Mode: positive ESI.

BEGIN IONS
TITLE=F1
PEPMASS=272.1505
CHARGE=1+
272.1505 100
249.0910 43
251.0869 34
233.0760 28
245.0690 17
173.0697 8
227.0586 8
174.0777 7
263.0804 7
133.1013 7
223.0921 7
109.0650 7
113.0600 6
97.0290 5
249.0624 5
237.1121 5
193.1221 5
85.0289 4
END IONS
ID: By mass alone: 174.0777 C8H8N5+, 133.1013 C10H13+, 113.0600 C6H9O2+, 109.0650 C7H9O+, 97.0290 C5H5O2+, 85.0289 C4H5O2+. Formula: undetermined. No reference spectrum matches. Observed at 183 s.

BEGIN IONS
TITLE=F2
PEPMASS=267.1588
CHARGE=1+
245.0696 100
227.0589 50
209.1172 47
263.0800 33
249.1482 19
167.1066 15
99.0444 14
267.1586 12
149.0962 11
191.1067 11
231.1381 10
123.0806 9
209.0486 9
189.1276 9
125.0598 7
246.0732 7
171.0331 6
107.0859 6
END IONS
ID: Composition C15H23O4+; not identified further. Much of the strong signal is not assigned to this ion. Observed at 183 s.

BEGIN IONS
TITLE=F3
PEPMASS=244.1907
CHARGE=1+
169.0859 100
109.0651 68 C7H9O+
198.1850 29 C12H24NO+
81.0705 25 C6H9+
97.0653 24 C6H9O+
193.1222 24
71.0499 23 C4H7O+
95.0860 23 C7H11+
183.1382 23 C11H19O2+
123.0807 23 C8H11O+
227.0594 23
99.0809 21 C6H11O+
113.0601 19 C6H9O2+
209.1538 19 C13H21O2+
151.1119 19 C10H15O+
183.1016 17
133.1012 15 C10H13+
173.1327 15 C13H17+
END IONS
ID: Composition C13H26NO3+; not identified further. Observed at 183 s.

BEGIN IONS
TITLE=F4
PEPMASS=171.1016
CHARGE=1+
97.1016 100 C7H13+
55.0550 88 C4H7+
109.1015 72 C8H13+
142.1465 67
100.1125 65
83.0861 57 C6H11+
67.0549 48 C5H7+
125.0963 30 C8H13O+
107.0859 22 C8H11+
81.0705 21 C6H9+
148.9770 20
113.1076 19
79.0548 17 C6H7+
69.0706 16 C5H9+
155.1066 15
130.9665 15
69.0342 10 C4H5O+
72.0814 10
END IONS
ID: Ion C9H15O3+, likely [M+H]+ of C9H14O3; structure open. Observed at 184 s.

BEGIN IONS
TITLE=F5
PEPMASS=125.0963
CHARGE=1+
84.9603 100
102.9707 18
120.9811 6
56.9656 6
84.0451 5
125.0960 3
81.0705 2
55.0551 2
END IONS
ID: Best ion formula, uncertain: C8H13O+. This scan alone may not settle the call. Much of the strong signal is not assigned to this ion. Observed at 184 s.

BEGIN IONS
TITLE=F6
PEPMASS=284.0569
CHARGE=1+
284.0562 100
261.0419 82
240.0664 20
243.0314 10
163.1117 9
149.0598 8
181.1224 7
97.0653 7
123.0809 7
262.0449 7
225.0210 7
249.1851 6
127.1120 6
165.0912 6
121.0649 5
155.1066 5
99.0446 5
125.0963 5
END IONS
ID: Composition C10H15NNaO5S+; not identified further. This ion alone may not settle the call. Observed at 184 s.

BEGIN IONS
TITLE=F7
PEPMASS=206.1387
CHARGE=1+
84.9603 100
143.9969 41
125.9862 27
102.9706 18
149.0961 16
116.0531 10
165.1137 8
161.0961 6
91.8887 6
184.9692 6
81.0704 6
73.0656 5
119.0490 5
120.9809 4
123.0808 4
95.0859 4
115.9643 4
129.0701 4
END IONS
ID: Composition C9H20NO4+; not identified further. Much of the strong signal is not assigned to this ion. Observed at 185 s.

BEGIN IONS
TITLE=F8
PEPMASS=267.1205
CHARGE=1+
267.1203 100 precursor
99.0445 20 C5H7O2+
69.0342 8 C4H5O+
231.1381 7
189.1273 5
109.0650 5 C7H9O+
249.1485 5
173.0963 5 C12H13O+
149.0961 5 C10H13O+
209.1163 5 C10H18NaO3+
123.0805 5 C8H11O+
119.0857 4 C9H11+
71.0498 4 C4H7O+
135.0806 4 C9H11O+
145.1010 4 C11H13+
85.0654 4 C5H9O+
105.0702 4 C8H9+
127.0756 4 C7H11O2+
END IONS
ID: Best ion formula, uncertain: C12H20NaO5+. Observed at 186 s.

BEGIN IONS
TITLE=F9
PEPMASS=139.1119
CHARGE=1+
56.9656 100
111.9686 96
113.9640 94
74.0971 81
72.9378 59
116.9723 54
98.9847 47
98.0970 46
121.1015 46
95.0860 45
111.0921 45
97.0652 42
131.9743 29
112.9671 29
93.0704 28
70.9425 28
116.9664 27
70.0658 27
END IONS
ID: Losses from the precursor: H2O to 121.1015, C3H6 to 97.0652, C2H6O to 93.0704. By mass alone: 121.1015 C9H13+, 111.0921 C6H11N2+, 98.0970 C6H12N+, 97.0652 C6H9O+, 95.0860 C7H11+, 93.0704 C7H9+. Formula: undetermined. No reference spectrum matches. Observed at 187 s.

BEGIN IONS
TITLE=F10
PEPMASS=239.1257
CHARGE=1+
239.1254 100 precursor
123.0806 12 C8H11O+
91.8875 10
121.1016 10 C9H13+
222.1488 10
107.0859 9 C8H11+
137.0961 8 C9H13O+
109.0652 8 C7H9O+
111.0807 7 C7H11O+
81.0705 7 C6H9+
95.0861 7 C7H11+
193.1227 7
139.1120 6 C9H15O+
216.9511 5
89.0602 5 C4H9O2+
194.1172 4
131.0853 4 C10H11+
109.1014 4 C8H13+
END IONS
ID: Best ion formula, uncertain: C11H20NaO4+. This spectrum alone may not be enough to confirm it. Observed at 187 s.

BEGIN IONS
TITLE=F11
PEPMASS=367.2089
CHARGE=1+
367.2091 100 precursor
113.0601 80 C6H9O2+
309.1679 12 C15H26NaO5+
349.1986 7 C18H30NaO5+
251.1253 5 C12H20NaO4+
59.0499 4 C3H7O+
282.0059 4
99.0445 4 C5H7O2+
95.0861 4 C7H11+
125.0962 4 C8H13O+
93.0704 4 C7H9+
281.8159 3
90.9772 3
103.9658 3
END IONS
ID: Best ion formula, uncertain: C18H32NaO6+. Observed at 189 s.

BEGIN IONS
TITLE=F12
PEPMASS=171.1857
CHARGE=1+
142.1465 100
100.1125 97 C6H14N+
109.1016 90
67.0550 44 C5H7+
148.9771 29
113.1077 27 C6H13N2+
130.9666 26
171.1856 19 precursor
155.1067 18
72.0815 15 C4H10N+
95.0860 10
143.1497 9
119.0858 8
107.9508 7
83.0862 7 C6H11+
137.0961 7
86.0970 7 C5H12N+
128.1436 6 C8H18N+
END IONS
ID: Ion C10H23N2+, likely [M+H]+ of C10H22N2; structure open. Observed at 189 s.

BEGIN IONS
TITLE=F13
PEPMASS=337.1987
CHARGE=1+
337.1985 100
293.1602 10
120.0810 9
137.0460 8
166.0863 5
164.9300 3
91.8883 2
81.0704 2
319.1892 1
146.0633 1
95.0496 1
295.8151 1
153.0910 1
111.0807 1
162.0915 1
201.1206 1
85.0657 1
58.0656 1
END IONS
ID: Losses from the precursor: H2O to 319.1892. By mass alone: 162.0915 C10H12NO+, 137.0460 C5H5N4O+, 120.0810 C8H10N+, 111.0807 C7H11O+, 95.0496 C6H7O+, 81.0704 C6H9+, 58.0656 C3H8N+. Possible markers: 120.0810 (phenylalanine immonium). Formula: undetermined. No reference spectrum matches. Observed at 189 s.

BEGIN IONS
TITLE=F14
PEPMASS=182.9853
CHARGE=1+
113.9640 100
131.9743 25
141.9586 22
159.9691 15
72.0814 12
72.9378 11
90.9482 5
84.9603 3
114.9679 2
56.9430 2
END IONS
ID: Reads as inorganic or metal-containing ion. Observed at 190 s.

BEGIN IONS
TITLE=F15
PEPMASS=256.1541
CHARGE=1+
149.0597 100
95.0860 26 C7H11+
121.1014 22 C9H13+
74.0971 21
105.0339 20 C7H5O+
181.1225 16 C11H17O2+
101.0601 12 C5H9O2+
241.1434 10
150.0631 9
129.0548 8 C6H9O3+
139.1117 8 C9H15O+
140.0682 7
163.1118 5 C11H15O+
223.1328 5
183.1012 4 C10H15O3+
211.0968 4 C11H15O4+
91.8874 4
71.0863 4
END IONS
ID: Best ion formula, uncertain: C13H22NO4+. Class: Benzene and substituted derivatives. Observed at 192 s.

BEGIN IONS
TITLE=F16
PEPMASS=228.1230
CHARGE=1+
149.0597 100 C9H9O2+ (piece *CCOC(=O)c1ccccc1)
105.0339 24 C7H5O+ benzoyl
150.0630 12
106.0372 2
END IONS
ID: [M+NH4]+ of C11H14O4, probably 2-(2-Hydroxyethoxy)ethyl benzoate, O=C(OCCOCCO)c1ccccc1. Class: Benzene and substituted derivatives. Observed at 192 s.
Structure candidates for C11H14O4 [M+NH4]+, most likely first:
0.82 2-(2-Hydroxyethoxy)ethyl benzoate, O=C(OCCOCCO)c1ccccc1
0.18 none of these

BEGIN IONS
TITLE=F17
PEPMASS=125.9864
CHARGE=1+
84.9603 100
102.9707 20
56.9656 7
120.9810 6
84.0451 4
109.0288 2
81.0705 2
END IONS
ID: Likely calcium adduct ion: CaC3H4NO2+. Observed at 193 s.

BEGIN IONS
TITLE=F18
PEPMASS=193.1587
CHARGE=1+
133.1013 100 C10H13+
135.1169 67 C10H15+
135.0442 57
107.0859 57 C8H11+
105.0703 50 C8H9+
99.0446 47
147.1170 46 C11H15+
93.0705 43 C7H9+
170.9731 35
81.0705 32 C6H9+
130.0170 31
89.0602 31
119.0858 29 C9H11+
188.9246 29
129.0202 27
175.1482 25 C13H19+
149.0597 23
109.0651 19 C7H9O+
END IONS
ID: Ion C13H21O+, likely [M+H]+ of C13H20O; structure open. Observed at 193 s.

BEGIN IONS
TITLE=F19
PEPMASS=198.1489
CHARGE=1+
135.1169 100 C10H15+
128.9509 63
93.0704 34 C7H9+
107.0859 34 C8H11+
198.1489 31 precursor
67.0549 28 C5H7+
79.0548 26 C6H7+
181.1223 22 C11H17O2+
69.0706 22 C5H9+
158.9613 20
152.1434 19 C10H18N+
146.9613 19
163.1117 18 C11H15O+
125.0028 18
97.0653 18 C6H9O+
135.9455 18
121.1014 18 C9H13+
106.9923 17
END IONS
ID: Best ion formula, uncertain: C11H20NO2+. Observed at 194 s.

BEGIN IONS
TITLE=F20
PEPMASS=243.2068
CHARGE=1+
143.1067 100 C8H15O2+
125.0963 31 C8H13O+
133.1013 16 C10H13+
209.1541 14
191.1430 14
107.0858 12 C8H11+
198.1490 12 C11H20NO2+
181.1223 12
169.0860 10
135.1169 10 C10H15+
173.1325 8
71.0498 7 C4H7O+
109.0652 6 C7H9O+
85.0653 6 C5H9O+
91.8876 6
123.0807 6 C8H11O+
151.1118 5 C10H15O+
119.0858 5 C9H11+
END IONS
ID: Best ion formula, uncertain: C13H27N2O2+. This spectrum alone may not be enough to confirm it. Observed at 196 s.

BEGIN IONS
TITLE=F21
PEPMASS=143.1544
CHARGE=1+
114.1155 100
100.1125 65 C6H14N+
121.9664 43
84.9603 41
79.0185 26
72.0815 25 C4H10N+
120.0238 22
143.1543 17 precursor
103.9560 13
88.0237 12
85.0766 11 C4H9N2+
122.0195 8
102.9707 6
115.1188 6
62.9298 6
70.0133 6
98.0969 6 C6H12N+
102.0135 4
END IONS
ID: Ion C8H19N2+, likely [M+H]+ of C8H18N2; structure open. Observed at 197 s.

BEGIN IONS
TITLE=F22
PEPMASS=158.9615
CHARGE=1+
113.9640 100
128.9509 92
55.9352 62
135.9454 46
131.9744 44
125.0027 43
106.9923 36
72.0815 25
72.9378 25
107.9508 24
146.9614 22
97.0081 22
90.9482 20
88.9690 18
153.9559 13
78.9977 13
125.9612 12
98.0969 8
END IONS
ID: Reads as inorganic or metal-containing ion. Observed at 197 s.

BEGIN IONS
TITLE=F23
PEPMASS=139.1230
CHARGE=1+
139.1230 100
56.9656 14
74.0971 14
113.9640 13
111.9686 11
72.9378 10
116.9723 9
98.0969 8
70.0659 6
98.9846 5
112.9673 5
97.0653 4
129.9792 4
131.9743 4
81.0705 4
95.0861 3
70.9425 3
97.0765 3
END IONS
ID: Best ion formula, uncertain: C8H15N2+. This spectrum alone may not be enough to confirm it. Observed at 199 s.

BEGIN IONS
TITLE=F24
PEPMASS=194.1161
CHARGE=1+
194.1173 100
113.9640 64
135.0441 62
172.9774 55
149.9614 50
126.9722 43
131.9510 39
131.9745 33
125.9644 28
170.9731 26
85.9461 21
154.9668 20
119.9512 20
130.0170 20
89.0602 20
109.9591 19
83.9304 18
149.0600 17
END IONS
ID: Reads as inorganic or metal-containing ion. Observed at 200 s.

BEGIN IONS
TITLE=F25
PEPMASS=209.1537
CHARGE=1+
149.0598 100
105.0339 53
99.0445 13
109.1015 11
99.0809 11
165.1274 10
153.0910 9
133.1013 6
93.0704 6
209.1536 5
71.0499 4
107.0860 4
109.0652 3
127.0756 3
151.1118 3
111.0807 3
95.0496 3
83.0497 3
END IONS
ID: Ion C13H21O2+, likely [M+H]+ of C13H20O2; structure open. Much of the strong signal is not assigned to this ion. Observed at 200 s.

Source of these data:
Sample origin: Homo sapiens
Mass spectrometer: Q Exactive
Study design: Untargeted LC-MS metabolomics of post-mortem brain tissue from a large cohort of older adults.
Sample metadata: material: brain tissue
Dataset: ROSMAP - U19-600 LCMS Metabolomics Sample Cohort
